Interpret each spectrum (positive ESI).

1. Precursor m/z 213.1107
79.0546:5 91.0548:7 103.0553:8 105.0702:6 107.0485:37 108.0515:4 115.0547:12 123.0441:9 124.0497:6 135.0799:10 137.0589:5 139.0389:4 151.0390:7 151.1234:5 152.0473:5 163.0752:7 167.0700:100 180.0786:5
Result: Unassigned. It comes off at 186 s.

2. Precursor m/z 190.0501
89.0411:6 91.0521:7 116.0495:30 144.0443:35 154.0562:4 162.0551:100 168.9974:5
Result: [M+H]+ of C10H7NO3, probably Kynurenic acid, O=C(O)c1cc(=O)c2ccccc2[nH]1. Likely class: Quinolines and derivatives. Estimated probability 0.78. It comes off at 101 s.
Peak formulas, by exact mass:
  m/z 162.0551 C9H8NO2+ loss of CO
  m/z 144.0443 C9H6NO+ loss of CH2O2
  m/z 116.0495 C8H6N+ loss of C2H2O3
Chance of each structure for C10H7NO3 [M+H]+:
  0.78 Kynurenic acid, O=C(O)c1cc(=O)c2ccccc2[nH]1
  0.05 8-hydroxy-2-quinolinecarboxylic acid, O=C(O)c1ccc2cccc(O)c2n1
  0.17 none of these

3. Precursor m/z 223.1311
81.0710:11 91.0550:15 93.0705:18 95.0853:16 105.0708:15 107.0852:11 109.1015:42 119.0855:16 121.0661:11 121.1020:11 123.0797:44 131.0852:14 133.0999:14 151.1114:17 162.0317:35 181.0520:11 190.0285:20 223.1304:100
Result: Small ions: 81.0710 C6H9+. It comes off at 238 s.

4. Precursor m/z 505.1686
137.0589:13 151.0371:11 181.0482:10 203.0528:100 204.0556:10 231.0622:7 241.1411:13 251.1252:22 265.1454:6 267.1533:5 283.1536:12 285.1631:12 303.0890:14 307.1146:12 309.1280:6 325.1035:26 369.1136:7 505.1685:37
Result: Ion formula probably C23H30NaO11+. Estimated probability 0.55. It comes off at 177 s.
Peak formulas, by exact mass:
  m/z 505.1685 C23H30NaO11+ precursor
  m/z 325.1035 C17H18NaO5+ loss of C6H12O6
  m/z 307.1146 C14H20NaO6+ loss of C9H10O5
  m/z 303.0890 C16H15O6+
  m/z 265.1454 C15H21O4+
  m/z 251.1252 C12H20NaO4+
  m/z 241.1411 C11H22NaO4+
  m/z 231.0622 C11H12NaO4+
  m/z 203.0528 C6H12NaO6+
  m/z 181.0482 C7H10NaO4+
  m/z 151.0371 C6H8NaO3+

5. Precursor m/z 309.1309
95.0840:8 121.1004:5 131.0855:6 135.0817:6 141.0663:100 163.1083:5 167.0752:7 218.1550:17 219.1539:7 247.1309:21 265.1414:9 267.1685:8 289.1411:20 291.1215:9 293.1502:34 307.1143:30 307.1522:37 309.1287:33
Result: Ion formula probably C12H17N6O4+. This spectrum alone may not be enough to confirm it. It comes off at 213 s.

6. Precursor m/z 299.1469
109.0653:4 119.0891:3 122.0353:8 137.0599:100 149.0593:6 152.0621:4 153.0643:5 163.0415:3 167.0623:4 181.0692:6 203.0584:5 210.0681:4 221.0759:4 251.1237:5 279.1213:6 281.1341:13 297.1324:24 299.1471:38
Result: Candidate ion formulas, none certain: C10H23N2O8+ (71% of fragment height). Mass differences fit H2O to 281.1341. It comes off at 167 s.

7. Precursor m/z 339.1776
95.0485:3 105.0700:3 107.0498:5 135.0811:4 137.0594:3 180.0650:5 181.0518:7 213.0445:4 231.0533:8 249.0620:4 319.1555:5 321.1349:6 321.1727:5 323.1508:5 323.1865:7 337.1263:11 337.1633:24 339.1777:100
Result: No annotation. It comes off at 214 s.

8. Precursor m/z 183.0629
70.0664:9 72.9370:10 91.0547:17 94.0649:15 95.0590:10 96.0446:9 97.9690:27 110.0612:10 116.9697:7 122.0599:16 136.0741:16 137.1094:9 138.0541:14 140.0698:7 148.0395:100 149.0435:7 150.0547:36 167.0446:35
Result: No confident match or formula. It comes off at 27 s.

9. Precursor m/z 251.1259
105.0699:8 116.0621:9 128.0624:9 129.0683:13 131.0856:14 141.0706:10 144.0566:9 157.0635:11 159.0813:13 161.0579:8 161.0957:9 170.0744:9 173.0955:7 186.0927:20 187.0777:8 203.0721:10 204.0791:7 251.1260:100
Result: Unassigned. It comes off at 229 s.

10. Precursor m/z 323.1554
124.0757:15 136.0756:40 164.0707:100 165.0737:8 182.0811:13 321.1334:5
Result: Candidate ion formulas, none certain: C15H23N4O2S+ (81% of fragment height). It comes off at 226 s.

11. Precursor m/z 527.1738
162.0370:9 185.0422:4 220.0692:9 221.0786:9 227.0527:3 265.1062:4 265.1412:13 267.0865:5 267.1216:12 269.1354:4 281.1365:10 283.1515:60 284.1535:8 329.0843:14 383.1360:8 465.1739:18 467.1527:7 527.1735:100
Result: C22H32NaO13+; most likely C22H32O13 as [M+Na]+. No structure assigned. Estimated probability 0.73. It comes off at 203 s.
Peak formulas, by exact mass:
  m/z 527.1735 C22H32NaO13+ precursor
  m/z 467.1527 C20H28NaO11+ loss of C2H4O2
  m/z 465.1739 C21H30NaO10+ loss of CH2O3
  m/z 329.0843 C12H18NaO9+ loss of C10H14O4
  m/z 281.1365 C13H22NaO5+
  m/z 265.1412 C13H22NaO4+
  m/z 227.0527 C8H12NaO6+
  m/z 221.0786 C10H14NaO4+
  m/z 185.0422 C6H10NaO5+
Chance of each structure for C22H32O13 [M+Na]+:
  0.10 COc1cc(CC(O)CO)ccc1OC1OC(COC(=O)CC(C)(O)CC(=O)O)C(O)C(O)C1O (in silico)
  0.90 none of these

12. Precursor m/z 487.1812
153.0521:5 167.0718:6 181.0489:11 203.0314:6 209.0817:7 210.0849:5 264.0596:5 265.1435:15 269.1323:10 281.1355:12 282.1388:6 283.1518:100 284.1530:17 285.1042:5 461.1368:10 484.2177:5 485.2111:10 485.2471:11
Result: Ion formula probably C20H32NaO12+. This ion alone may not settle the call. Estimated probability 0.88. It comes off at 204 s.
Peak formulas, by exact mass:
  m/z 283.1518 C13H24NaO5+
  m/z 281.1355 C13H22NaO5+
  m/z 209.0817 C11H13O4+
  m/z 203.0314 C9H8NaO4+
  m/z 167.0718 C9H11O3+
  m/z 153.0521 C6H10NaO3+

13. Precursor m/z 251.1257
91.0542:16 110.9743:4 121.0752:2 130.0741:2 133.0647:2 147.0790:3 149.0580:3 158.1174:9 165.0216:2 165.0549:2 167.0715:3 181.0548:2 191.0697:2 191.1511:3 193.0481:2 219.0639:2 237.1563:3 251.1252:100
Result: Candidate ion formulas, none certain: C9H19N2O6+ (46% of fragment height). It comes off at 187 s.

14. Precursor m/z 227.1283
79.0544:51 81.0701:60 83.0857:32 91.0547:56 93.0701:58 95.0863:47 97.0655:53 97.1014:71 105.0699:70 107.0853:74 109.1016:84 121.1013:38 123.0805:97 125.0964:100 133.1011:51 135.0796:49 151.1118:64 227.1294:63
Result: C12H19O4+; most likely C12H18O4 as [M+H]+. No structure assigned. Estimated probability 0.72. It comes off at 241 s.
Peak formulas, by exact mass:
  m/z 227.1294 C12H19O4+ precursor
  m/z 151.1118 C10H15O+ loss of C2H4O3
  m/z 135.0796 C9H11O+ loss of C3H8O3
  m/z 133.1011 C10H13+ loss of C2H6O4
  m/z 123.0805 C8H11O+ loss of C4H8O3
  m/z 121.1013 C9H13+ loss of C3H6O4
  m/z 109.1016 C8H13+ loss of C4H6O4
  m/z 107.0853 C8H11+ loss of C4H8O4
  m/z 105.0699 C8H9+ loss of C4H10O4
  m/z 97.1014 C7H13+ loss of C5H6O4
  m/z 97.0655 C6H9O+ loss of C6H10O3
  m/z 95.0863 C7H11+ loss of C5H8O4
  m/z 93.0701 C7H9+ loss of C5H10O4
  m/z 91.0547 C7H7+ loss of C5H12O4
  m/z 83.0857 C6H11+ loss of C6H8O4
  m/z 81.0701 C6H9+ loss of C6H10O4
  m/z 79.0544 C6H7+ loss of C6H12O4

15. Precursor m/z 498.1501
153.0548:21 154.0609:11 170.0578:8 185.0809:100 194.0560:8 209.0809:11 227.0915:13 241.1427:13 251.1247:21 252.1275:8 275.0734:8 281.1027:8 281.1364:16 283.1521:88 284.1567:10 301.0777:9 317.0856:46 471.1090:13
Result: No confident match or formula. It comes off at 191 s.

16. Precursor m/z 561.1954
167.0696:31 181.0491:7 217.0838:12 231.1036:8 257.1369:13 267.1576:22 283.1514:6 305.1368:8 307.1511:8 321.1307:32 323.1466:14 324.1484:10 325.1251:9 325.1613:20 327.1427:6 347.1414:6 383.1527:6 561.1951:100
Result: Candidate ion formulas, none certain: C23H33N2O14+ (100% of fragment height). It comes off at 219 s.

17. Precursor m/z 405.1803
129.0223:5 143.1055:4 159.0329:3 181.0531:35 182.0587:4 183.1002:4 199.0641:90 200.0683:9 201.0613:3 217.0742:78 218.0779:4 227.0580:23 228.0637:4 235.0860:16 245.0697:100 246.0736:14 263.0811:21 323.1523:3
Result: Candidate ion formulas, none certain: C19H25N4O6+ (95% of fragment height). It comes off at 74 s.

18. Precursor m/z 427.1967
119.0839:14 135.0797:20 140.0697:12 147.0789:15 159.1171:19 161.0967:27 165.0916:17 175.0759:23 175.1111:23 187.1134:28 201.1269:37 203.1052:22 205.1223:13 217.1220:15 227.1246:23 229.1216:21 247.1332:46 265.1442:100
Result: C21H31O9+; most likely C21H30O9 as [M+H]+. No structure assigned. Estimated probability 0.89. It comes off at 164 s.
Peak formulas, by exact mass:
  m/z 265.1442 C15H21O4+ loss of C6H10O5
  m/z 247.1332 C15H19O3+ loss of C6H12O6
  m/z 229.1216 C15H17O2+ loss of C6H14O7
  m/z 217.1220 C14H17O2+
  m/z 205.1223 C13H17O2+
  m/z 201.1269 C14H17O+
  m/z 187.1134 C13H15O+
  m/z 175.1111 C12H15O+
  m/z 175.0759 C11H11O2+
  m/z 165.0916 C10H13O2+
  m/z 161.0967 C11H13O+
  m/z 159.1171 C12H15+
  m/z 135.0797 C9H11O+

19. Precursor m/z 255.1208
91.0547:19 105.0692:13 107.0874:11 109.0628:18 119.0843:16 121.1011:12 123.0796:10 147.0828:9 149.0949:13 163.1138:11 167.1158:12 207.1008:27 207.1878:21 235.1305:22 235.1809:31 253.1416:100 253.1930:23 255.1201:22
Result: Mass differences fit C6H10O4 to 109.0628. Small ions: 91.0547 C7H7+. It comes off at 244 s.

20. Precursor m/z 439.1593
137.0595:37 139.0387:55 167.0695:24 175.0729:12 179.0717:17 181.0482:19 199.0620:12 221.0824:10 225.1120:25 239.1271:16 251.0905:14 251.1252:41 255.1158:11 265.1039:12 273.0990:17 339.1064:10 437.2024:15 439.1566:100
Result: Candidate ion formulas, none certain: C19H28NaO10+ (95% of fragment height); C16H27N2O12+ (90% of fragment height). It comes off at 209 s.

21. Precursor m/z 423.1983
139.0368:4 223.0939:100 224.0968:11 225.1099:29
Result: Ion formula probably C20H32NaO8+. Estimated probability 0.70. It comes off at 114 s.
Peak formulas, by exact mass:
  m/z 225.1099 C10H18NaO4+ loss of C10H14O4
  m/z 223.0939 C10H16NaO4+
  m/z 139.0368 C5H8NaO3+

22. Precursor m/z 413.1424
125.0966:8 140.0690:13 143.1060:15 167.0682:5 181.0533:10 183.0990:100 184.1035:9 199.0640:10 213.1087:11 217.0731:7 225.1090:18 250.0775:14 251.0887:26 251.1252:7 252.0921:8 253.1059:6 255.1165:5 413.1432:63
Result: Mass differences fit C6H10O5 to 251.0887. It comes off at 77 s.

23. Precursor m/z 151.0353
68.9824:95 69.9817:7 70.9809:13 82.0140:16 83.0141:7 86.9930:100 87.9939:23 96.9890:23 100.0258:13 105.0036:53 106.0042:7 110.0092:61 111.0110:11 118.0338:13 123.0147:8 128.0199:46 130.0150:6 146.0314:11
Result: Reads as magnesium adduct ion (MgC5H7N2O2+). Estimated probability 0.53. It comes off at 13 s.

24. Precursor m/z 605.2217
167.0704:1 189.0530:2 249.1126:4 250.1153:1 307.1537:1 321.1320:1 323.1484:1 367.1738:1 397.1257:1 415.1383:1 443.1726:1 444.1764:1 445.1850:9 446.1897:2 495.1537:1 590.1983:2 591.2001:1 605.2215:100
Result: Likely Lyoniresinol 9'-glucoside, COc1cc(C2c3c(cc(OC)c(O)c3OC)CC(CO)C2COC2OC(CO)C(O)C(O)C2O)cc(OC)c1O or a close isomer (C28H38O13, [M+Na]+). Likely class: Lignan glycosides. Estimated probability 0.71. It comes off at 224 s.
Peak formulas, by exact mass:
  m/z 605.2215 C28H38NaO13+ precursor
  m/z 397.1257 C20H22NaO7+
  m/z 189.0530 C9H10NaO3+
  m/z 167.0704 C9H11O3+
Chance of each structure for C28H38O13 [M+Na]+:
  0.71 Lyoniresinol 9'-glucoside, COc1cc(C2c3c(cc(OC)c(O)c3OC)CC(CO)C2COC2OC(CO)C(O)C(O)C2O)cc(OC)c1O
  0.09 Lyoniresinol 9-glucoside, COc1cc(C2c3c(cc(OC)c(O)c3OC)CC(COC3OC(CO)C(O)C(O)C3O)C2CO)cc(OC)c1O
  0.20 none of these

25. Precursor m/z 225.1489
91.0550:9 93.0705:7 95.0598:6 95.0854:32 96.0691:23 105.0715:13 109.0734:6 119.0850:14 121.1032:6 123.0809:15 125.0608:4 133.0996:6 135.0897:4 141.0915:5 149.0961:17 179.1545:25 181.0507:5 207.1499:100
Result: Ion formula probably C13H21O3+. This ion alone may not settle the call. Much of the strong signal is not assigned to this ion. It comes off at 201 s.

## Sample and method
Sample origin: Homo sapiens
MS platform: maXis
Preparation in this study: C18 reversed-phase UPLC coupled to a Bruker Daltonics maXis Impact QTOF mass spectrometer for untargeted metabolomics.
Method: C18 RP-UPLC, Bruker maXis Impact
Study: ONR Fecal match - ONR Plasma match
Tags: human feces, human plasma
